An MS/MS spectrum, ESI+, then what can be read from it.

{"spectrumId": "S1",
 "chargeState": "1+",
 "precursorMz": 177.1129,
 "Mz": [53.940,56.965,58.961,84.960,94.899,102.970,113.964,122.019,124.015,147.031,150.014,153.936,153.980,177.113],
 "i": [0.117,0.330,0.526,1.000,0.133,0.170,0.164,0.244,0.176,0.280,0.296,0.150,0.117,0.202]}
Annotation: Composition C9H13N4+; not identified further. This scan alone may not settle the call. Much of the strong signal is not assigned to this ion. Retention time: 22.0 min.

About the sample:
Organism or sample type: Arabidopsis thaliana
Instrument: Q Exactive
Study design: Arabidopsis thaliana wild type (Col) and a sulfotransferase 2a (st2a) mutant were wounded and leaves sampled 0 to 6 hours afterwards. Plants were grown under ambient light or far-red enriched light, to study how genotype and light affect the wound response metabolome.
Run details: extract: methanol-water (1:1); treatment: wounding; genotype: wild type (Col); setting: ambient light; method: C18 reverse phase, positive ESI, Q Exactive; material: leaves; time: 1 h after wounding
Dataset: Athaliana WT mutant 0-6h positive mode
